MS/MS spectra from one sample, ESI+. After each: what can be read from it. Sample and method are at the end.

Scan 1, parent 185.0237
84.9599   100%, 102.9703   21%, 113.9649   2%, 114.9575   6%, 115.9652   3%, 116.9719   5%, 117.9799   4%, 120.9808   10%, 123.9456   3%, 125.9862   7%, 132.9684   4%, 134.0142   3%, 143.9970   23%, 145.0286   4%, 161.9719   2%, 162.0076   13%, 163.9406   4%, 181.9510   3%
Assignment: Likely inorganic or metal-containing ion. Eluted at 1.6 min.

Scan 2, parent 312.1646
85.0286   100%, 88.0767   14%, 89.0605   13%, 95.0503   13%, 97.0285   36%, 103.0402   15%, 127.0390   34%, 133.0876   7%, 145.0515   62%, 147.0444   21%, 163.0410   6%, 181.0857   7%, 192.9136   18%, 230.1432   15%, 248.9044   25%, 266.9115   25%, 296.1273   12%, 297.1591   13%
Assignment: Tentative composition C12H26NO8+. This ion alone may not settle the call. Eluted at 1.6 min.
Fragment ions: 85.0286 C4H5O2+ | 89.0605 C4H9O2+ | 97.0285 C5H5O2+ | 127.0390 C6H7O3+ | 147.0444 C9H7O2+ | 181.0857 C10H13O3+

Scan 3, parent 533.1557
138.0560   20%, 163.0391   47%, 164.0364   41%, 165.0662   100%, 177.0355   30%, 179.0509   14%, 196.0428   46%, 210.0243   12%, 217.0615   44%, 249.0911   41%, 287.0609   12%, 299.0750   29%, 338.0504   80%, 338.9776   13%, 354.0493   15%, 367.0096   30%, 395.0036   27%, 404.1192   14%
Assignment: Ion C20H29N4O11S+, likely [M+H]+ of C20H28N4O11S; structure open. A better scan would help confirm this. Eluted at 1.6 min.
Fragment ions: 138.0560 C7H8NO2+ | 163.0391 C9H7O3+ | 165.0662 C8H9N2O2+ | 177.0355 C8H7N3S+• | 179.0509 C8H9N3S+• | 196.0428 C9H10NO2S+ | 210.0243 C5H8NO8+ | 217.0615 C11H9N2O3+ | 338.9776 C8H7N2O11S+ | 354.0493 C11H16NO10S+ | 367.0096 C10H11N2O11S+ | 404.1192 C16H22NO11+

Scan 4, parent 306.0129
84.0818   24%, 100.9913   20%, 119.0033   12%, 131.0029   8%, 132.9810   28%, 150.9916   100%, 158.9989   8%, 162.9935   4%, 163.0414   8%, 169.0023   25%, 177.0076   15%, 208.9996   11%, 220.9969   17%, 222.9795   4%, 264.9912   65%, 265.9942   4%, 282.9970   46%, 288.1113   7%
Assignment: Probably not a sample metabolite as such: iron adduct ion, FeC6H15N2O7Na+. Eluted at 1.6 min.

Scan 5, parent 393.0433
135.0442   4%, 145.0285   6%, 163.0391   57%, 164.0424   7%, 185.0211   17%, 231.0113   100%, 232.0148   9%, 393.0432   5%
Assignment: Tentatively 2-O-Caffeoylhydroxycitric acid, O=C(O)CC(O)(C(=O)O)C(OC(=O)C=Cc1ccc(O)c(O)c1)C(=O)O (C15H14O11, [M+Na]+). Eluted at 1.6 min.
Fragment ions: 145.0285 C9H5O2+ | 163.0391 C9H7O3+ | 185.0211 C9H6NaO3+ | 231.0113 C6H8NaO8+ | 393.0432 precursor
Candidates for C15H14O11 [M+Na]+, with the chance of each: 2-O-Caffeoylhydroxycitric acid, O=C(O)CC(O)(C(=O)O)C(OC(=O)C=Cc1ccc(O)c(O)c1)C(=O)O: 0.59 | none of these: 0.41

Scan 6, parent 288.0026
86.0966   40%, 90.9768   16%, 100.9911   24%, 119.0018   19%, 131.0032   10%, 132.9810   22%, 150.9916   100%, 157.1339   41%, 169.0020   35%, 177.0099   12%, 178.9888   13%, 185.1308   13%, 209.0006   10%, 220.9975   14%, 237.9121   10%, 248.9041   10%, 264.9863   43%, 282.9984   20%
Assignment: Probably not a sample metabolite as such: calcium adduct ion, CaC9H9N2O5Na+. Eluted at 1.6 min.

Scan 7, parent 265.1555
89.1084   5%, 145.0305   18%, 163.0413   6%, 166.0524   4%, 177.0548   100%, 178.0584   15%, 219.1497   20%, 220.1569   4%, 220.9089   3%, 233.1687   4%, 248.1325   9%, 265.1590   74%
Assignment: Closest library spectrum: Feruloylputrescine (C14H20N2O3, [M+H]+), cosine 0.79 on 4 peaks; too weak to name it. Candidate ion formulas, none certain: C14H21N2O3+ (43% of fragment height). Top candidate: [M+H]+ of C14H20N2O3. Assuming C14H21N2O3+: fragment formulas: 219.1497 C13H19N2O+, 177.0548 C10H9O3+, 89.1084 C4H13N2+. Precursor loses CH2O2 to 219.1497. Eluted at 1.6 min.

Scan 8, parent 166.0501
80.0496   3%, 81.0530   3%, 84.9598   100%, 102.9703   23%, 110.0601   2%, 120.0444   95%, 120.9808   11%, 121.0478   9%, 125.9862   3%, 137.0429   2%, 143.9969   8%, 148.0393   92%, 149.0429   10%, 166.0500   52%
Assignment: Tentative composition C8H8NO3+. Eluted at 1.7 min.
Fragment ions: 120.0444 C7H6NO+ | 148.0393 C8H6NO2+ | 166.0500 precursor
Candidates for C8H7NO3 [M+H]+, with the chance of each: Coixol, COc1ccc2nc(O)oc2c1: 0.35 | none of these: 0.65

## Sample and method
Sample origin: Zea mays
Mass spectrometer: Q-Exactive
Study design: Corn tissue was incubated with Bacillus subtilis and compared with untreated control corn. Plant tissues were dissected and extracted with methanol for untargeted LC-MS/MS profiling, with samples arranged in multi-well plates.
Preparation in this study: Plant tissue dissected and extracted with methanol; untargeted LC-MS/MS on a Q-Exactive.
Material: corn plant tissue
Treatment: untreated control
Extract: methanol
Project: Corn-Bacillus Interaction V
Keywords: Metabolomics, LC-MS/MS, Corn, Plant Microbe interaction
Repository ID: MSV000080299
